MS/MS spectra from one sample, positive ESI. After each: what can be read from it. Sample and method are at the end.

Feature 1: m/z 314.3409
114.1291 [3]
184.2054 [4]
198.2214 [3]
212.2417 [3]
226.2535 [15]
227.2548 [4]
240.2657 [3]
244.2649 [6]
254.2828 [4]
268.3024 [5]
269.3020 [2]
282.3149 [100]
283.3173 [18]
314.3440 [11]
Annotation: Losses from the precursor: CH4O to 282.3149. Tentative formulas, best first: C20H44NO+, score 0.66. Top candidate: [M+H]+ of C20H43NO. Under C20H44NO+: fragment formulas: 282.3149 C19H40N+, 244.2649 C15H34NO+, 226.2535 C15H32N+. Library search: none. tR 586 s.

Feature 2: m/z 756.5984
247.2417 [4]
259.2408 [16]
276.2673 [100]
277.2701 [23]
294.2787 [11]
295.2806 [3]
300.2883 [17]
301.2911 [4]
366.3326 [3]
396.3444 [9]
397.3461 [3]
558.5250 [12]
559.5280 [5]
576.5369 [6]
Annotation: The ion is C43H82NO9+. This scan alone may not settle the call. tR 556 s.

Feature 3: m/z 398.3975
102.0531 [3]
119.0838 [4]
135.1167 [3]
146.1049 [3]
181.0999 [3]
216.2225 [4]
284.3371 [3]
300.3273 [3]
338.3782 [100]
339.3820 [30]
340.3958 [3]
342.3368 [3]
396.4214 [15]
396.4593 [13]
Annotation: Ion formula probably C25H52NO2+. This scan alone may not settle the call. (p = 0.77). tR 603 s.
Peak formulas, by exact mass: 338.3782 = C23H48N+ loss of C2H4O2

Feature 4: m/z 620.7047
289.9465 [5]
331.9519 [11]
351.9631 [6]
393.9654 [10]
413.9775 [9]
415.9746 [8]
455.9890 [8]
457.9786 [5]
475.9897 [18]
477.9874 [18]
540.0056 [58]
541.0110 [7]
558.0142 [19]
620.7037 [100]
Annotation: Likely inorganic or metal-containing ion. (p = 0.80). tR 584 s.

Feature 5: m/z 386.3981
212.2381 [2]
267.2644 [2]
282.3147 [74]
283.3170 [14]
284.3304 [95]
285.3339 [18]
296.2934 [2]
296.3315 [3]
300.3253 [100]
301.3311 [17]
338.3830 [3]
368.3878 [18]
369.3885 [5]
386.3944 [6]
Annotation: Ion C24H52NO2+, likely [M+H]+ of C24H51NO2; structure open. (p = 0.72). tR 561 s.
Peak formulas, by exact mass: 368.3878 = C24H50NO+ loss of H2O; 300.3253 = C19H42NO+ loss of C5H10O; 284.3304 = C19H42N+; 282.3147 = C19H40N+

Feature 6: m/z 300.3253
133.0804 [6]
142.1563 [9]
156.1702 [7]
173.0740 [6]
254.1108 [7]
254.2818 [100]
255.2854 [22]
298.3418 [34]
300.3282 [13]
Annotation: Ion formula probably C19H42NO+. May be an in-source fragment. tR 565 s.

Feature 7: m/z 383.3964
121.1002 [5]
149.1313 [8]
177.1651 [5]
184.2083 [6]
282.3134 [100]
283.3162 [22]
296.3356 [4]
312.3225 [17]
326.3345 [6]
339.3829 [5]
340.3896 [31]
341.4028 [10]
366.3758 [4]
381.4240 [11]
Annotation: Ion formula probably C24H51N2O+. This scan alone may not settle the call. tR 572 s.

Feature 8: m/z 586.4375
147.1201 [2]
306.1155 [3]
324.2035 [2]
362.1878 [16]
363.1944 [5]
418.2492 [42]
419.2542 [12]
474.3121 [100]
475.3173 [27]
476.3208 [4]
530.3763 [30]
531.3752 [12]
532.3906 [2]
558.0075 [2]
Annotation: Ion C36H61NO3P+, likely [M+H]+ of C36H60NO3P; structure open. Likely class: Benzene and substituted derivatives. (p = 0.82). tR 581 s.
Peak formulas, by exact mass: 530.3763 = C32H53NO3P+ loss of C4H8; 474.3121 = C28H45NO3P+; 418.2492 = C24H37NO3P+; 362.1878 = C20H29NO3P+
Possible structures for C36H60NO3P [M+H]+ (probability): CCCCN(CCCC)P(=O)(Oc1ccc(C(C)(C)C)cc1C(C)(C)C)Oc1ccc(C(C)(C)C)cc1C(C)(C)C (in silico), p=0.11; CC(C)(C)c1cc(C(C)(C)C)c(OP(N)(=O)Oc2c(C(C)(C)C)cc(C(C)(C)C)cc2C(C)(C)C)c(C(C)(C)C)c1 (in silico), p=0.03; none of these, p=0.86

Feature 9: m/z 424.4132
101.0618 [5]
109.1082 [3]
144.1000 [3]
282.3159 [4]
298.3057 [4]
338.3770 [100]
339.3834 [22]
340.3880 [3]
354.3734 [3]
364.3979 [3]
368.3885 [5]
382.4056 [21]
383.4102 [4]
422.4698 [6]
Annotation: Ion formula probably C27H54NO2+. This scan alone may not settle the call. (p = 0.69). tR 622 s.
Peak formulas, by exact mass: 382.4056 = C25H52NO+ loss of C2H2O; 368.3885 = C24H50NO+ loss of C3H4O; 338.3770 = C23H48N+ loss of C4H6O2

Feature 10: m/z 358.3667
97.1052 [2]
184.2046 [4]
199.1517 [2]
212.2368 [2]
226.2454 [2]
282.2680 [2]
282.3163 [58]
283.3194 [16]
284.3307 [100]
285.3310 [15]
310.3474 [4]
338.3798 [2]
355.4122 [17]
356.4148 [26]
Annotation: Tentative formulas, best first: C22H48NO2+, score 0.54. Top candidate: [M+H]+ of C22H47NO2. Under C22H48NO2+: fragment formulas: 284.3307 C19H42N+, 282.3163 C19H40N+. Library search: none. tR 547 s.

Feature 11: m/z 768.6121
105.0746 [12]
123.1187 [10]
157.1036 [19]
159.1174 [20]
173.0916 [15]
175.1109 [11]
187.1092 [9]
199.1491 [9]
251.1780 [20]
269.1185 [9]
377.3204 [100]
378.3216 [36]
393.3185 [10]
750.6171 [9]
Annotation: Ion formula probably C48H82NO6+. (p = 0.82). tR 609 s.
Peak formulas, by exact mass: 377.3204 = C28H41+; 269.1185 = C17H17O3+; 199.1491 = C15H19+; 159.1174 = C12H15+

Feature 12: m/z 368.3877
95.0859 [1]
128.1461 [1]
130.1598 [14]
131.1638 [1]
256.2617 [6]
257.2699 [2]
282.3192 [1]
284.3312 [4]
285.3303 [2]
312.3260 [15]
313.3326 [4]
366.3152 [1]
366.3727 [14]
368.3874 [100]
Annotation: The ion is C24H50NO+. This scan alone may not settle the call. (p = 0.91). tR 552 s.
Peak formulas, by exact mass: 368.3874 = C24H50NO+ (precursor); 312.3260 = C20H42NO+ loss of C4H8; 284.3312 = C19H42N+ loss of C5H8O; 130.1598 = C8H20N+; 95.0859 = C7H11+

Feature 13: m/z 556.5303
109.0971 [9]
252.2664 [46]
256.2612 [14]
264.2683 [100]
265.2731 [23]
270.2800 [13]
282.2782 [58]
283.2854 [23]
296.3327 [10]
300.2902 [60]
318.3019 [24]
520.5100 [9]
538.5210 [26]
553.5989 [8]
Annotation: Tentatively the lipid Cer 34:0;O3 (C34H69NO4, [M+H]+). (p = 0.56). tR 570 s.
Peak formulas, by exact mass: 538.5210 = C34H68NO3+ loss of H2O; 520.5100 = C34H66NO2+ loss of 2 H2O; 318.3019 = C18H40NO3+; 300.2902 = C18H38NO2+; 296.3327 = C20H42N+; 282.2782 = C18H36NO+; 270.2800 = C17H36NO+; 264.2683 = C18H34N+

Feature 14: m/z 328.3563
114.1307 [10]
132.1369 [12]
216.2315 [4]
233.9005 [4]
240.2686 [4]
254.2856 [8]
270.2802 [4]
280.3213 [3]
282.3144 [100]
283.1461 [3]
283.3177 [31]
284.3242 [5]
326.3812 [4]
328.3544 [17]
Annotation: The ion is C21H46NO+. This scan alone may not settle the call. tR 601 s.

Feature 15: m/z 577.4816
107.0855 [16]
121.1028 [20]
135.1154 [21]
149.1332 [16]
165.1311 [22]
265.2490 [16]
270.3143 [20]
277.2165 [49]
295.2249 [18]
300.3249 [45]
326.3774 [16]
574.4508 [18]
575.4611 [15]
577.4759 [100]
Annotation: Low-mass fragments fit 149.1332 C11H17+, 107.0855 C8H11+. No confident formula. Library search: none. tR 565 s.

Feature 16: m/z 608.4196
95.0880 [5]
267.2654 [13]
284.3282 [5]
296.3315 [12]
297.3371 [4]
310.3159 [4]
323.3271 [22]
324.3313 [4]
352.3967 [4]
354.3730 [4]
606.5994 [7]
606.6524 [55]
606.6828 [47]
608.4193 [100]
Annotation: Ion formula probably C36H60NNaO3P+. Another ion of the same compound would help confirm this. tR 582 s.

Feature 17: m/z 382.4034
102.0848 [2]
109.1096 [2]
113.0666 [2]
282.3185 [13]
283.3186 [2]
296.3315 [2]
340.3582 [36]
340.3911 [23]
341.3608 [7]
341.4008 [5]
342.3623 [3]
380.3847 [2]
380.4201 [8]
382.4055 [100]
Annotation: Ion formula probably C25H52NO+. This scan alone may not settle the call. tR 570 s.

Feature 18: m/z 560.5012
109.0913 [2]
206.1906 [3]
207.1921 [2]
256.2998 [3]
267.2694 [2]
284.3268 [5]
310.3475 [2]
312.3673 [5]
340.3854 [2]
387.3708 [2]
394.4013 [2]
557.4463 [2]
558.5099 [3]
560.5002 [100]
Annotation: The ion is C34H67NNaO3+. Another ion of the same compound would help confirm this. tR 592 s.

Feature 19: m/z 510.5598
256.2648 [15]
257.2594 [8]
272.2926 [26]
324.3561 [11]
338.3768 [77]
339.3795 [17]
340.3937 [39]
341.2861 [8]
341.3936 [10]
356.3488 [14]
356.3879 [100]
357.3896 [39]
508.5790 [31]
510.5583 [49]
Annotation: Ion formula probably C34H72NO+. tR 586 s.

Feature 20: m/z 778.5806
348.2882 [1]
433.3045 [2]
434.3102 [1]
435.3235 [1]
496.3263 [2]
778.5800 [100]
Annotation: Tentatively the lipid HexCer 37:2;O3 (C43H81NO9, [M+Na]+). This scan alone may not settle the call. (p = 0.68). tR 555 s.
Peak formulas, by exact mass: 778.5800 = C43H81NNaO9+ (precursor); 348.2882 = C20H39NNaO2+

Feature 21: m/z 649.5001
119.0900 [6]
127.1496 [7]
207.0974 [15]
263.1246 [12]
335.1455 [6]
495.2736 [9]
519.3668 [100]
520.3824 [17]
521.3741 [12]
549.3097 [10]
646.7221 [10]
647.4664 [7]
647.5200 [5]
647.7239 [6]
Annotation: Ion formula probably C37H70NaO7+. This scan alone may not settle the call. (p = 0.74). tR 568 s.
Peak formulas, by exact mass: 519.3668 = C29H52NaO6+; 263.1246 = C13H20NaO4+

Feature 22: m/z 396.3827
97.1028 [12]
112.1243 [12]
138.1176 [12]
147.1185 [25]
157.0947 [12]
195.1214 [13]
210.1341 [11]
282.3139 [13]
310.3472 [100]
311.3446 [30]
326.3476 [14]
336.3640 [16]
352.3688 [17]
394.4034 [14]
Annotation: Ion formula probably C25H50NO2+. tR 578 s.

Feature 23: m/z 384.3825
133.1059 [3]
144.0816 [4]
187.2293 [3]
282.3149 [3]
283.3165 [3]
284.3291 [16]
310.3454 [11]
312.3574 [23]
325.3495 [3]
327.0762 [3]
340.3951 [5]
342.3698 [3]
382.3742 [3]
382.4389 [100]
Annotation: The ion is C24H50NO2+. This scan alone may not settle the call. Some main peaks are unassigned, so the spectrum may be mixed. tR 583 s.

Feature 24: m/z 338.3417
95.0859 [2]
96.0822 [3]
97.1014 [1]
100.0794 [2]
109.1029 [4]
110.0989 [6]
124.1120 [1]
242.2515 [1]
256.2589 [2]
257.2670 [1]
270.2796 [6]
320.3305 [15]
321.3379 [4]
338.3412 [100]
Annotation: The ion is C22H44NO+. This scan alone may not settle the call. (p = 0.95). tR 543 s.
Peak formulas, by exact mass: 338.3412 = C22H44NO+ (precursor); 320.3305 = C22H42N+ loss of H2O; 270.2796 = C17H36NO+ loss of C5H8; 124.1120 = C8H14N+; 97.1014 = C7H13+; 95.0859 = C7H11+

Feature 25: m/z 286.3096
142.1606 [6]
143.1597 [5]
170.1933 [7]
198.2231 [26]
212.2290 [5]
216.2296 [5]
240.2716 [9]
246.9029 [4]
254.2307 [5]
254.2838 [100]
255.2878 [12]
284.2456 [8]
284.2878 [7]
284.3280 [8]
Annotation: Ion formula probably C18H40NO+. This scan alone may not settle the call. (p = 0.84). tR 548 s.
Peak formulas, by exact mass: 254.2838 = C17H36N+ loss of CH4O; 198.2231 = C13H28N+ loss of C5H12O

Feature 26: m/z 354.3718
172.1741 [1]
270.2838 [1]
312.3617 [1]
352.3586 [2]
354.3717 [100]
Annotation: Ion C23H48NO+, likely [M+H]+ of C23H47NO; structure open. tR 559 s.

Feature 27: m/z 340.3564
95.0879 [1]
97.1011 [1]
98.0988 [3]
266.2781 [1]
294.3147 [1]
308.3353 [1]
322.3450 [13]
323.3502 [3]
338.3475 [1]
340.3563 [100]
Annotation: The ion is C22H46NO+. This scan alone may not settle the call. tR 562 s.

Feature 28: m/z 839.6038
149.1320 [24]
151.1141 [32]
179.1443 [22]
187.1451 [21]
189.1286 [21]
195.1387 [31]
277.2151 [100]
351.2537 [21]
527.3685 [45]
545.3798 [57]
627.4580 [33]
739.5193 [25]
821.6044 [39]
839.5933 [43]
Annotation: Low-mass fragments fit 149.1320 C11H17+. No confident formula. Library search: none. tR 548 s.

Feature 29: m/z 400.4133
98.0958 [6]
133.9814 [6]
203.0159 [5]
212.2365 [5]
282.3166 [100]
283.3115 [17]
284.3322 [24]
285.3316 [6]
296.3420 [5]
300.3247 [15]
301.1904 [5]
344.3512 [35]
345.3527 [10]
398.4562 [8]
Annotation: Losses from the precursor: C4H8 to 344.3512. Tentative formulas, best first: C25H54NO2+, score 0.52. Top candidate: [M+H]+ of C25H53NO2. Under C25H54NO2+: fragment formulas: 344.3512 C21H46NO2+, 284.3322 C19H42N+, 282.3166 C19H40N+, 212.2365 C14H30N+, 98.0958 C6H12N+. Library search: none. tR 621 s.

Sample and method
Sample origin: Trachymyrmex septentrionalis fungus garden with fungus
Acquired on: maXis
Extract: dichloromethane-methanol 2:1
Strain: JKS1884
Method: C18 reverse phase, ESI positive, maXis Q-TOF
Material: fungus garden
Study: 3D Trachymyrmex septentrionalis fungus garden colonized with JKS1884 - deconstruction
